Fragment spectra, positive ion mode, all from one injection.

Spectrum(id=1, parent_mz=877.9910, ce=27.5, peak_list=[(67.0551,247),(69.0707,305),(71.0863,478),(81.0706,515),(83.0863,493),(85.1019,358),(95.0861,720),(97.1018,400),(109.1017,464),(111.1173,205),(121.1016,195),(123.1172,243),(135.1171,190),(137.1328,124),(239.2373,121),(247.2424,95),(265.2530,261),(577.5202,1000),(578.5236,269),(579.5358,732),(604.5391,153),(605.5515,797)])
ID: Fragments with one fitting formula: 137.1328 C10H17+, 111.1173 C8H15+, 109.1017 C8H13+, 97.1018 C7H13+, 95.0861 C7H11+, 85.1019 C6H13+, 83.0863 C6H11+, 81.0706 C6H9+, 71.0863 C5H11+, 69.0707 C5H9+, 67.0551 C5H7+. The spectrum may be mixed. It comes off at 1375 s.

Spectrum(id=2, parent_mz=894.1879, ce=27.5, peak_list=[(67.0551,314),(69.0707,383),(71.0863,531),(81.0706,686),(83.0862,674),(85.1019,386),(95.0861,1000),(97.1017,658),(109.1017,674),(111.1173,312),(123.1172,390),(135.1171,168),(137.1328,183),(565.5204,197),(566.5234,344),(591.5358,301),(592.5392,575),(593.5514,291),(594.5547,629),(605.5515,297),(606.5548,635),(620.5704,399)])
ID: Fragments with one fitting formula: 137.1328 C10H17+, 111.1173 C8H15+, 109.1017 C8H13+, 97.1017 C7H13+, 95.0861 C7H11+, 85.1019 C6H13+, 83.0862 C6H11+, 81.0706 C6H9+, 71.0863 C5H11+, 69.0707 C5H9+, 67.0551 C5H7+. The spectrum may be mixed. It comes off at 1373 s.

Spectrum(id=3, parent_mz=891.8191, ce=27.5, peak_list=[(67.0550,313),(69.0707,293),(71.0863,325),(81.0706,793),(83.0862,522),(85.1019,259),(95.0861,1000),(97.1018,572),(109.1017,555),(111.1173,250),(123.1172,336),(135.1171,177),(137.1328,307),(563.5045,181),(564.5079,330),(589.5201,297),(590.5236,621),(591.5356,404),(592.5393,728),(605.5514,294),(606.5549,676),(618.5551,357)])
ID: Ion formula probably C56H108NO6+. It comes off at 1381 s.

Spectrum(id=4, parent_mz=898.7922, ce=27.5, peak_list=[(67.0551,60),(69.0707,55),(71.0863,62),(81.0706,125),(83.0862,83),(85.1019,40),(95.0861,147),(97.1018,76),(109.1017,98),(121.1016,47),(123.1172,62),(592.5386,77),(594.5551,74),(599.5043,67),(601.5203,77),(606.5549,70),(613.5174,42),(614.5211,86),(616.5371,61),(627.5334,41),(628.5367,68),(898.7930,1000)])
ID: Ion formula probably C56H106NaO6+. It comes off at 1378 s.

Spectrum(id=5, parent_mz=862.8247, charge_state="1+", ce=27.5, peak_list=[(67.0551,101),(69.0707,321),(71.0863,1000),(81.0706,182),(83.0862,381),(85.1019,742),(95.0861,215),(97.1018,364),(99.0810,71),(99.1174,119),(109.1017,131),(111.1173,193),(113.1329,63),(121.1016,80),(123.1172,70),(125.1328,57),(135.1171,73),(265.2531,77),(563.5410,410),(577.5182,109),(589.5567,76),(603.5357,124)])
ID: Ion formula probably C55H108NO5+. It comes off at 1384 s.
Fragment ions: 67.0551 C5H7+ | 69.0707 C5H9+ | 71.0863 C5H11+ | 81.0706 C6H9+ | 83.0862 C6H11+ | 85.1019 C6H13+ | 95.0861 C7H11+ | 97.1018 C7H13+ | 99.0810 C6H11O+ | 99.1174 C7H15+ | 109.1017 C8H13+ | 111.1173 C8H15+ | 113.1329 C8H17+ | 125.1328 C9H17+ | 265.2531 C18H33O+ | 563.5410 C37H71O3+ | 589.5567 C39H73O3+

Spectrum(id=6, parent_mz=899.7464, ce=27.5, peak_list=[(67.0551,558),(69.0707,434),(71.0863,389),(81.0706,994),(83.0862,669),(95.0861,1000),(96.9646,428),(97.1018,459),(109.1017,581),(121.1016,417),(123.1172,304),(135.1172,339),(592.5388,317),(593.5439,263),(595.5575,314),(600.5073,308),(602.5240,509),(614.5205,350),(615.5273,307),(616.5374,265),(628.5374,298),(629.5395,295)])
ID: Ion formula probably C55H104KO6+. It comes off at 1389 s.
Fragment ions: 67.0551 C5H7+ | 69.0707 C5H9+ | 71.0863 C5H11+ | 81.0706 C6H9+ | 83.0862 C6H11+ | 95.0861 C7H11+ | 97.1018 C7H13+ | 109.1017 C8H13+ | 592.5388 C40H73K+• | 593.5439 C40H74K+

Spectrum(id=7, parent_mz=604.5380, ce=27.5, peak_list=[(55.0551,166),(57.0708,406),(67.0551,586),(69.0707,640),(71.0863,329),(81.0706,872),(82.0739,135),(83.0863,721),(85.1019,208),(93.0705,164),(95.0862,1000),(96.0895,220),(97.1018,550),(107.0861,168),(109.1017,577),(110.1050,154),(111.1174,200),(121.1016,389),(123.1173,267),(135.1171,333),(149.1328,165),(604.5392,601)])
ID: Fragments with one fitting formula: 149.1328 C11H17+, 111.1174 C8H15+, 109.1017 C8H13+, 107.0861 C8H11+, 97.1018 C7H13+, 95.0862 C7H11+, 93.0705 C7H9+, 85.1019 C6H13+, 83.0863 C6H11+, 81.0706 C6H9+, 71.0863 C5H11+, 69.0707 C5H9+, 67.0551 C5H7+. It comes off at 1375 s.

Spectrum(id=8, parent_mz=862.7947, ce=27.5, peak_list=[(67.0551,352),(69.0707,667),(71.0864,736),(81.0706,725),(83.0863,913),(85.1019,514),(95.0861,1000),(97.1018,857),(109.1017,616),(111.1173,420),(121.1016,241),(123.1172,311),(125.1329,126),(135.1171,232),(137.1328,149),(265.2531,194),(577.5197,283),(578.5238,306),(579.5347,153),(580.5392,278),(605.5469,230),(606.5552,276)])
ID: Ion formula probably C55H105O6+. It comes off at 1371 s.

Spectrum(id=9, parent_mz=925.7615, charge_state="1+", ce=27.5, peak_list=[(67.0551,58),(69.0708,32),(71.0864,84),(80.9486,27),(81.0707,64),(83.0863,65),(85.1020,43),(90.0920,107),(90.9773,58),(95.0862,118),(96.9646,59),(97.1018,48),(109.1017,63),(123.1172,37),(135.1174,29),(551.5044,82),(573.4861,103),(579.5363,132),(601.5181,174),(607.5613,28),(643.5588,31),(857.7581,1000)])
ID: The ion is C57H106KO6+. This ion alone may not settle the call. It comes off at 1380 s.

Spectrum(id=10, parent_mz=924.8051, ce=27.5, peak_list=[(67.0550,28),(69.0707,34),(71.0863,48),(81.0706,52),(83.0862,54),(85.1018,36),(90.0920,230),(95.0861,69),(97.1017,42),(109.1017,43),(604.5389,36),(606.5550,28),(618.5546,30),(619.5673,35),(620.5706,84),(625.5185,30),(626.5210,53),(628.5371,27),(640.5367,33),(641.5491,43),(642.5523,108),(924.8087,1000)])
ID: Fragments with one fitting formula: 109.1017 C8H13+, 97.1017 C7H13+, 95.0861 C7H11+, 90.0920 C4H12NO+, 85.1018 C6H13+, 83.0862 C6H11+, 81.0706 C6H9+, 71.0863 C5H11+, 69.0707 C5H9+, 67.0550 C5H7+. It comes off at 1388 s.

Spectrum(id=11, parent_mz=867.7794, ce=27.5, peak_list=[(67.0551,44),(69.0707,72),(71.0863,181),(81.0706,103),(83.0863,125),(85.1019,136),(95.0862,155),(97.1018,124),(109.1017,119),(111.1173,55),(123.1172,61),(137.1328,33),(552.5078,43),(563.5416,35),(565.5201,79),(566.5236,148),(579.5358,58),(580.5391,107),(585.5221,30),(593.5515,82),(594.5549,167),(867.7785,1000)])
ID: Ion formula probably C55H104NaO5+. It comes off at 1383 s.
Fragment ions: 67.0551 C5H7+ | 69.0707 C5H9+ | 71.0863 C5H11+ | 81.0706 C6H9+ | 83.0863 C6H11+ | 85.1019 C6H13+ | 95.0862 C7H11+ | 97.1018 C7H13+ | 109.1017 C8H13+ | 111.1173 C8H15+ | 137.1328 C10H17+ | 867.7785 C55H104NaO5+ (precursor)

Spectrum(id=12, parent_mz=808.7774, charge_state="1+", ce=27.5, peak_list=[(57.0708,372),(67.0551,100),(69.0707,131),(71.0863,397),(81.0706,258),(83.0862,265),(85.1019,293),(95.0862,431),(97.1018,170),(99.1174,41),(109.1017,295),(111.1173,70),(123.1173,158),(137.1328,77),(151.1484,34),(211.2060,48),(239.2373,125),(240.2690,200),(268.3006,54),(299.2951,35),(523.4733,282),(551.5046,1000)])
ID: Ion formula probably C51H102NO5+. Confidence 0.68. It comes off at 1388 s.
Fragment ions: 57.0708 C4H9+ | 67.0551 C5H7+ | 69.0707 C5H9+ | 71.0863 C5H11+ | 81.0706 C6H9+ | 83.0862 C6H11+ | 85.1019 C6H13+ | 95.0862 C7H11+ | 97.1018 C7H13+ | 99.1174 C7H15+ | 109.1017 C8H13+ | 111.1173 C8H15+ | 137.1328 C10H17+ | 211.2060 C14H27O+ | 239.2373 C16H31O+ | 240.2690 C16H34N+ | 268.3006 C18H38N+ | 523.4733 C33H63O4+ | 551.5046 C35H67O4+

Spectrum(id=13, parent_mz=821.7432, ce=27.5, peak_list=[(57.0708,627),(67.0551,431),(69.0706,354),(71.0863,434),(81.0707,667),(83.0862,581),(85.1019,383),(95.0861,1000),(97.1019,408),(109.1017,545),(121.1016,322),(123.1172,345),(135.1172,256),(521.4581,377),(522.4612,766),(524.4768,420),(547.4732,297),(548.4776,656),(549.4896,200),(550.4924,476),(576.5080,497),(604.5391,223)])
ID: Ion formula probably C51H98NO6+. It comes off at 1376 s.

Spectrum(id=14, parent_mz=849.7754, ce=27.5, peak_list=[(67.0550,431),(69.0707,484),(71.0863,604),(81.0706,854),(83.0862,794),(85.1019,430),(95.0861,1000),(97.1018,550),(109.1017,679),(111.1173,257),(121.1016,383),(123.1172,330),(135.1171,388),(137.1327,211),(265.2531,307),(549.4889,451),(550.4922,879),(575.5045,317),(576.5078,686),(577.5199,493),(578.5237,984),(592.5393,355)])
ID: Ion formula probably C53H102NO6+. It comes off at 1386 s.

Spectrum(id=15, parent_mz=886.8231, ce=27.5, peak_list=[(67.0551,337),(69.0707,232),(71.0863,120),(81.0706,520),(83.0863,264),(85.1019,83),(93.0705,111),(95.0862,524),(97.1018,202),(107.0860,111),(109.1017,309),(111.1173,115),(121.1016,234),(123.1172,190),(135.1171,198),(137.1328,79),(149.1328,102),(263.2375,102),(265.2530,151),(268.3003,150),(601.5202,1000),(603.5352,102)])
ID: Ion C57H108NO5+, likely [M+NH4]+ of C57H104O5; structure open. Confidence 0.74. It comes off at 1369 s.
Fragment ions: 67.0551 C5H7+ | 69.0707 C5H9+ | 71.0863 C5H11+ | 81.0706 C6H9+ | 83.0863 C6H11+ | 85.1019 C6H13+ | 93.0705 C7H9+ | 95.0862 C7H11+ | 97.1018 C7H13+ | 107.0860 C8H11+ | 109.1017 C8H13+ | 111.1173 C8H15+ | 137.1328 C10H17+ | 149.1328 C11H17+ | 263.2375 C18H31O+ | 265.2530 C18H33O+ | 268.3003 C18H38N+ | 601.5202 C39H69O4+

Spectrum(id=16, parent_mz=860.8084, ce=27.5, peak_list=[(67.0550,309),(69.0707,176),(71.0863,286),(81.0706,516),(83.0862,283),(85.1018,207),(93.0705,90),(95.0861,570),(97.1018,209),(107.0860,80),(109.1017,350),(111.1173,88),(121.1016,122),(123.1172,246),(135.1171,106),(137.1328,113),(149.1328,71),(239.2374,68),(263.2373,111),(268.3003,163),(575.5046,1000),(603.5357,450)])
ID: Ion C55H106NO5+, likely [M+NH4]+ of C55H102O5; structure open. Confidence 0.81. It comes off at 1384 s.
Fragment ions: 67.0550 C5H7+ | 69.0707 C5H9+ | 71.0863 C5H11+ | 81.0706 C6H9+ | 83.0862 C6H11+ | 85.1018 C6H13+ | 93.0705 C7H9+ | 95.0861 C7H11+ | 97.1018 C7H13+ | 107.0860 C8H11+ | 109.1017 C8H13+ | 111.1173 C8H15+ | 137.1328 C10H17+ | 149.1328 C11H17+ | 239.2374 C16H31O+ | 263.2373 C18H31O+ | 268.3003 C18H38N+ | 575.5046 C37H67O4+ | 603.5357 C39H71O4+

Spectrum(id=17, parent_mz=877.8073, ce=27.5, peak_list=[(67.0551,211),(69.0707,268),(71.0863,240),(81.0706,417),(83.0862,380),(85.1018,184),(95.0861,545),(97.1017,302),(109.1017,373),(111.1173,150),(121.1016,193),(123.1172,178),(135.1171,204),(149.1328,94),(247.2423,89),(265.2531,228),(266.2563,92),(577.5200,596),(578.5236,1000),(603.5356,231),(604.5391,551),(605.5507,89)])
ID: The ion is C55H106NO6+. The selected precursor is its M+1 isotope peak. Confidence 0.98. It comes off at 1366 s.

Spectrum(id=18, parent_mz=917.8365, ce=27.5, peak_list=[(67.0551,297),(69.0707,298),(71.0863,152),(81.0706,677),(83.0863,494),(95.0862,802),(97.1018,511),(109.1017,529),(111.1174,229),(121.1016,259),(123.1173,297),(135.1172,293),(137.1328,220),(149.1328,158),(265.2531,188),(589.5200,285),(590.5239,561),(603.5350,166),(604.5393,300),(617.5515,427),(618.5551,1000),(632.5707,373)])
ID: The ion is C58H110NO6+. Likely class: Glycerolipids. The selected precursor is its M+1 isotope peak. Confidence 0.97. It comes off at 1370 s.

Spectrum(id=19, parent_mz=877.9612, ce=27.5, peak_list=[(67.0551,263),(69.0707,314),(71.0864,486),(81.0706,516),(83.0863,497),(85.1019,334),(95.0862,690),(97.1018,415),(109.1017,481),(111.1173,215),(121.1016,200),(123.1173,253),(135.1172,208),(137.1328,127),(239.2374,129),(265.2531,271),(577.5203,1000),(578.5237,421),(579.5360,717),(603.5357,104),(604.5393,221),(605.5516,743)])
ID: Fragments with one fitting formula: 137.1328 C10H17+, 111.1173 C8H15+, 109.1017 C8H13+, 97.1018 C7H13+, 95.0862 C7H11+, 85.1019 C6H13+, 83.0863 C6H11+, 81.0706 C6H9+, 71.0864 C5H11+, 69.0707 C5H9+, 67.0551 C5H7+. The spectrum may be mixed. It comes off at 1373 s.

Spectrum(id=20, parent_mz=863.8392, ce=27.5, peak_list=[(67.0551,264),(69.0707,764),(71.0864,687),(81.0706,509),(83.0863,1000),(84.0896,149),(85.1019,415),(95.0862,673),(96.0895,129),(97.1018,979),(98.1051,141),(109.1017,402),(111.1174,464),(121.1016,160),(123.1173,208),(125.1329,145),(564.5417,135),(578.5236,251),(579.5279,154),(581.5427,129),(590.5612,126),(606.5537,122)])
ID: Fragments with one fitting formula: 125.1329 C9H17+, 111.1174 C8H15+, 109.1017 C8H13+, 97.1018 C7H13+, 95.0862 C7H11+, 85.1019 C6H13+, 83.0863 C6H11+, 81.0706 C6H9+, 71.0864 C5H11+, 69.0707 C5H9+, 67.0551 C5H7+. The spectrum may be mixed. It comes off at 1373 s.

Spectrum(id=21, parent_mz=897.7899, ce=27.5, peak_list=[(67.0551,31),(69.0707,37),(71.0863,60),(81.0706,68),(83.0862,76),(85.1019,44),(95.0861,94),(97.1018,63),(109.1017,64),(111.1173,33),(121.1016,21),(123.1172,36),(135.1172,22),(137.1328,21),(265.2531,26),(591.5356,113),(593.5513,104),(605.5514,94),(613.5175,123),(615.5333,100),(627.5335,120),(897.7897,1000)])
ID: The ion is C56H106NaO6+. Likely class: Glycerolipids. Confidence 0.94. It comes off at 1380 s.
Fragment ions: 67.0551 C5H7+ | 69.0707 C5H9+ | 71.0863 C5H11+ | 81.0706 C6H9+ | 83.0862 C6H11+ | 85.1019 C6H13+ | 95.0861 C7H11+ | 97.1018 C7H13+ | 109.1017 C8H13+ | 111.1173 C8H15+ | 137.1328 C10H17+ | 265.2531 C18H33O+ | 615.5333 C38H72NaO4+ | 627.5335 C39H72NaO4+ | 897.7897 C56H106NaO6+ (precursor)

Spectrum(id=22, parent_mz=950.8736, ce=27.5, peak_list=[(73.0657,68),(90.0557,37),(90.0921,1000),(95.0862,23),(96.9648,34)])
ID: Fragments with one fitting formula: 90.0921 C4H12NO+, 73.0657 C4H9O+. It comes off at 1372 s.

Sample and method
Sample origin: Homo sapiens
Instrument: Thermo Q Exactive Orbitrap
Material: adipose tissue
Clinical group: healthy
Extract: hexane phase (neutral lipids)
Sample: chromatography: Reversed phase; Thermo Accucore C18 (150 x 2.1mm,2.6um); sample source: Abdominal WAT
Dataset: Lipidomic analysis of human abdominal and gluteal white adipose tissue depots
